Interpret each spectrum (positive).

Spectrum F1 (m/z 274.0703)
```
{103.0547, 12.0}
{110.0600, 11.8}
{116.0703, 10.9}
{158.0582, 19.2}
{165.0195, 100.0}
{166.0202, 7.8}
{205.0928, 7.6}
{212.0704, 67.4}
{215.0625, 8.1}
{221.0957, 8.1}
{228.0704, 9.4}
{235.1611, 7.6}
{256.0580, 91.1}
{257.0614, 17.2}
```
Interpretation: Likely formula C14H11NO5 ([M+H]+, ion C14H12NO5+). Estimated probability 0.82. Elutes at 1.4 min.
Fragment ions: m/z 212.0704 C13H10NO2+ (loss of CH2O3); m/z 165.0195 C8H5O4+ (loss of C6H7NO); m/z 110.0600 C6H8NO+ (loss of C8H4O4); m/z 103.0547 C8H7+ (loss of C6H5NO5)

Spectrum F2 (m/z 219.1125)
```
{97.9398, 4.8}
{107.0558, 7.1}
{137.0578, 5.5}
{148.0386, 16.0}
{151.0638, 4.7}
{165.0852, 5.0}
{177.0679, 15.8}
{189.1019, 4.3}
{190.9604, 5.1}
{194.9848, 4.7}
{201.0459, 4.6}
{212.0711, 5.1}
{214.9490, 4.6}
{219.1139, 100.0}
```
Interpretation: Likely formula C12H14N2O2 ([M+H]+, ion C12H15N2O2+). Elutes at 1.6 min.

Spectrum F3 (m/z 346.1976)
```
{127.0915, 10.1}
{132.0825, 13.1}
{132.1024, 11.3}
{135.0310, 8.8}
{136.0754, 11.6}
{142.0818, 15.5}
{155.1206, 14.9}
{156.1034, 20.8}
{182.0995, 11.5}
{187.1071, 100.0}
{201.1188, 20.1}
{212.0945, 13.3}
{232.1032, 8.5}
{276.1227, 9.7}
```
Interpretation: Ion formula probably C15H28N3O6+. This scan alone may not settle the call. Estimated probability 0.82. Elutes at 2.4 min.
Ranked candidates for C15H27N3O6 [M+H]+: Asp-Val-Leu, CC(C)CC(NC(=O)C(NC(=O)C(N)CC(=O)O)C(C)C)C(=O)O, p=0.10; Asp-Val-Ile, CCC(C)C(NC(=O)C(NC(=O)C(N)CC(=O)O)C(C)C)C(=O)O, p=0.08; none of these, p=0.82
Fragment ions: m/z 212.0945 C13H12N2O+•; m/z 187.1071 C8H15N2O3+ (loss of C7H13NO3); m/z 156.1034 C8H14NO2+ (loss of C7H14N2O4); m/z 136.0754 C8H10NO+; m/z 132.1024 C6H14NO2+

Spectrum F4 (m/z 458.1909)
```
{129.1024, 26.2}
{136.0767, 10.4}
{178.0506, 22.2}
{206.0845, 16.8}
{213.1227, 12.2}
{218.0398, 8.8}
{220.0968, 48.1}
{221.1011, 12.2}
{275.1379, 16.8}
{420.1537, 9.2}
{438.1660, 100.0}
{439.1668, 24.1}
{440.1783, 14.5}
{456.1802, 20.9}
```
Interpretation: Ion formula probably C23H28N3O7+. Elutes at 2.5 min.

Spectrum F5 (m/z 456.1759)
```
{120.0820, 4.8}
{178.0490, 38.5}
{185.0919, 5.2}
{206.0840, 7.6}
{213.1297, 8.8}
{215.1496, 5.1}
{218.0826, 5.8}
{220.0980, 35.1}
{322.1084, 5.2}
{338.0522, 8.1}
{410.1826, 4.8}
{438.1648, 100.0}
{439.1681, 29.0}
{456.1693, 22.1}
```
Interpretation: Ion formula probably C23H26N3O7+. Estimated probability 0.60. Elutes at 2.5 min.
Fragment ions: m/z 438.1648 C23H24N3O6+ (loss of H2O); m/z 322.1084 C19H16NO4+ (loss of C4H10N2O3); m/z 220.0980 C12H14NO3+; m/z 218.0826 C12H12NO3+; m/z 185.0919 C8H13N2O3+; m/z 120.0820 C8H10N+

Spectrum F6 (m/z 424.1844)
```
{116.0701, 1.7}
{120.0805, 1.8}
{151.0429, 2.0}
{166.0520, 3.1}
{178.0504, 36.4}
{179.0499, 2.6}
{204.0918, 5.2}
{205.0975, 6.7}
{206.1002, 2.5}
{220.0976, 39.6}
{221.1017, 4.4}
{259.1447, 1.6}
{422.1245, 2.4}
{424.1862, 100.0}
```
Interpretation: Likely formula C23H25N3O5 ([M+H]+, ion C23H26N3O5+). Estimated probability 0.80. Elutes at 2.9 min.
Fragment ions: m/z 424.1862 C23H26N3O5+ (precursor); m/z 259.1447 C15H19N2O2+ (loss of C8H7NO3); m/z 220.0976 C12H14NO3+; m/z 205.0975 C11H13N2O2+; m/z 179.0499 C13H7O+; m/z 178.0504 C9H8NO3+; m/z 120.0805 C8H10N+; m/z 116.0701 C5H10NO2+

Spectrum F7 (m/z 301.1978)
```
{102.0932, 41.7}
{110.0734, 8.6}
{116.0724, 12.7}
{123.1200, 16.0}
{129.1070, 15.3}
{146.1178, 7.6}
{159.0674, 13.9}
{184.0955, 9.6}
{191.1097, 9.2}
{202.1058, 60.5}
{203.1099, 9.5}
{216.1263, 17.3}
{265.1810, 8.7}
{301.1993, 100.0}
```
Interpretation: Unknown. Elutes at 3.1 min.

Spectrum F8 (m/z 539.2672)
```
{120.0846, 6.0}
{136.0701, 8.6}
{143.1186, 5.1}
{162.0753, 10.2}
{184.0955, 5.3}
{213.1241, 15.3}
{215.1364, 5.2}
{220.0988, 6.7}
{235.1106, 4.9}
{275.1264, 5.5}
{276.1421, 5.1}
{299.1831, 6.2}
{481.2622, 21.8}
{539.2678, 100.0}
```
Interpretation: No confident match or formula. Elutes at 3.1 min.

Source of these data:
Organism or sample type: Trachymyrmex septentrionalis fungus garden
Acquired on: maXis
Method: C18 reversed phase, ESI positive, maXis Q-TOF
Extract: dichloromethane:methanol 2:1
Material: fungus garden
Title: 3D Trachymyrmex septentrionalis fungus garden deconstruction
